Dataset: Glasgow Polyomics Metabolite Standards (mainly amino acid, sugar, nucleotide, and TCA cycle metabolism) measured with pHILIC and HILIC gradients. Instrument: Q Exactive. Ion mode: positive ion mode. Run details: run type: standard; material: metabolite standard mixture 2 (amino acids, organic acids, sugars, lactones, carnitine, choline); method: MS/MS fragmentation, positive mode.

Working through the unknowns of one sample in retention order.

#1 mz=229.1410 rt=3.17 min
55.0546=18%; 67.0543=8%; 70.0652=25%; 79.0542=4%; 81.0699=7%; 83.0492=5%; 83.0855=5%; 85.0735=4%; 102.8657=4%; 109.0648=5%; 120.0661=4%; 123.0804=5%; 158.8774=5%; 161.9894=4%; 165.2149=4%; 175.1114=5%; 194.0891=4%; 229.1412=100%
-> By mass alone: 70.0652 C4H8N+. No formula scored well. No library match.

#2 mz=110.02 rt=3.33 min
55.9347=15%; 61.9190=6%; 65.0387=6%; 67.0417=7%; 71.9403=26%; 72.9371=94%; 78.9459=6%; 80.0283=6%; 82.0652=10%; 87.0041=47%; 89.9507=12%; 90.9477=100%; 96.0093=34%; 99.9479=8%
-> Likely inorganic or metal-containing ion.

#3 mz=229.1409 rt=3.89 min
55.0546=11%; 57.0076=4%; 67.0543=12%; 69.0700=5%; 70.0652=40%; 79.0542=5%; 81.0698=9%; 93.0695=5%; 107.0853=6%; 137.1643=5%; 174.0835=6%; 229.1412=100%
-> By mass alone: 70.0652 C4H8N+. No formula scored well. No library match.

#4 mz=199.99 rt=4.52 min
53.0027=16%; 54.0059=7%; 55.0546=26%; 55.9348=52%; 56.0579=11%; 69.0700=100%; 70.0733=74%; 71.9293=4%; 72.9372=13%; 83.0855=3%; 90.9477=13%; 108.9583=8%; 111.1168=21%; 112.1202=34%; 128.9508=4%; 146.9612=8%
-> Likely inorganic or metal-containing ion.

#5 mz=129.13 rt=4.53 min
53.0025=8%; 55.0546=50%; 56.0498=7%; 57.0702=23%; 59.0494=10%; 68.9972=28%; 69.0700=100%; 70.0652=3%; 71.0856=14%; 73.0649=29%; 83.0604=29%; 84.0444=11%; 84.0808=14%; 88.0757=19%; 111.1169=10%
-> No formula scored well. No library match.

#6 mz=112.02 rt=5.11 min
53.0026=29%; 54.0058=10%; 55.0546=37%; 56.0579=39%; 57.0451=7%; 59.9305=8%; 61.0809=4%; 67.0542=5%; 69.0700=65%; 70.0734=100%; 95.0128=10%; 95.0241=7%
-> No formula scored well. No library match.

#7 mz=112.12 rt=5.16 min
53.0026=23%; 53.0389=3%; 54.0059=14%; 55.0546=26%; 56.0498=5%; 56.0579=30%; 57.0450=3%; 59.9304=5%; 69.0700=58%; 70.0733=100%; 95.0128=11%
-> No formula scored well. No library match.

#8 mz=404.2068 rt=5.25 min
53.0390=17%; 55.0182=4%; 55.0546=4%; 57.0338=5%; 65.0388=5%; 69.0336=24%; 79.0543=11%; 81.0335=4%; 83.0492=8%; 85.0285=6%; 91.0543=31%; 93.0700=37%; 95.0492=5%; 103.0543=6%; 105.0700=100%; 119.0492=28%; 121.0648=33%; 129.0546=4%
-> By mass alone: 121.0648 C8H9O+, 105.0700 C8H9+, 103.0543 C8H7+, 93.0700 C7H9+, 91.0543 C7H7+, 85.0285 C4H5O2+, 83.0492 C5H7O+, 79.0543 C6H7+, 69.0336 C4H5O+, 65.0388 C5H5+, 57.0338 C3H5O+, 53.0390 C4H5+. No formula scored well. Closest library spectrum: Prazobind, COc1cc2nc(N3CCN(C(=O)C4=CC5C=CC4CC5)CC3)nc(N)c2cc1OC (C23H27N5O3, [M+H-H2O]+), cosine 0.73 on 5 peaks; too weak to name it.

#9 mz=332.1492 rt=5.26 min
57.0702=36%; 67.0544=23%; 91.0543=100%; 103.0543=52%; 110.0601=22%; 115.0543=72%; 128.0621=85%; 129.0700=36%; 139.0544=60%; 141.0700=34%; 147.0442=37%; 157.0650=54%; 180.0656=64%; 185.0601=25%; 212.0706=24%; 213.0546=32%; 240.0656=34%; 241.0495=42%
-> By mass alone: 141.0700 C11H9+, 129.0700 C10H9+, 115.0543 C9H7+, 110.0601 C6H8NO+, 103.0543 C8H7+, 91.0543 C7H7+, 67.0544 C5H7+, 57.0702 C4H9+. No formula scored well. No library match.

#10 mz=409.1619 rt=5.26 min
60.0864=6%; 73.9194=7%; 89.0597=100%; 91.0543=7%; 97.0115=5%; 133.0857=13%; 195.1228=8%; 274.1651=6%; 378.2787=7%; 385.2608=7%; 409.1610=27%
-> By mass alone: 133.0857 C6H13O3+, 91.0543 C7H7+, 89.0597 C4H9O2+. No formula scored well. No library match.

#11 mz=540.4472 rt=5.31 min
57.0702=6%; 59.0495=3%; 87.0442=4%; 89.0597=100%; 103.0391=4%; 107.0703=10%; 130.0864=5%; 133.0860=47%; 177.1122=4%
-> By mass alone: 133.0860 C6H13O3+, 107.0703 C4H11O3+, 89.0597 C4H9O2+, 57.0702 C4H9+. No formula scored well. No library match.

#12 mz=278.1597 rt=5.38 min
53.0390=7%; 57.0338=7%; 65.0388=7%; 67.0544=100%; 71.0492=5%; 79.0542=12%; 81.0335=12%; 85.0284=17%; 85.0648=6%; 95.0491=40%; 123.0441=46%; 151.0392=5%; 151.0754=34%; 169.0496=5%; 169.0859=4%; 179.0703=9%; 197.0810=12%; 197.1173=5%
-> By mass alone: 85.0648 C5H9O+, 85.0284 C4H5O2+, 71.0492 C4H7O+, 67.0544 C5H7+, 65.0388 C5H5+, 57.0338 C3H5O+, 53.0390 C4H5+. No formula scored well. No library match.

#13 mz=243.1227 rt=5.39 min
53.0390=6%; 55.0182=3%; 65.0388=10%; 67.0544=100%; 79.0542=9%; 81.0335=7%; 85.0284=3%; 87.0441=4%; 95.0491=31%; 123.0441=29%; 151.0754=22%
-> By mass alone: 151.0754 C9H11O2+, 123.0441 C7H7O2+, 95.0491 C6H7O+, 81.0335 C5H5O+, 79.0542 C6H7+, 67.0544 C5H7+, 65.0388 C5H5+, 53.0390 C4H5+. No formula scored well. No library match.

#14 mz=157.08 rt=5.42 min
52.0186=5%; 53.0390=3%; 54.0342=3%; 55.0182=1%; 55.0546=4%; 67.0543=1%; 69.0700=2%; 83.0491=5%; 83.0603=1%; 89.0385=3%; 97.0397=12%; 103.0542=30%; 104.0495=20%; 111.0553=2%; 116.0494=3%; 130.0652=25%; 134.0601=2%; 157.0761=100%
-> By mass alone: 69.0700 C5H9+, 55.0546 C4H7+, 54.0342 C3H4N+, 53.0390 C4H5+, 52.0186 C3H2N+. No formula scored well. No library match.

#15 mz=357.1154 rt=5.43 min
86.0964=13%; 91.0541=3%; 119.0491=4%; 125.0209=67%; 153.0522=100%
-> By mass alone: 86.0964 C5H12N+. No formula scored well. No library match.
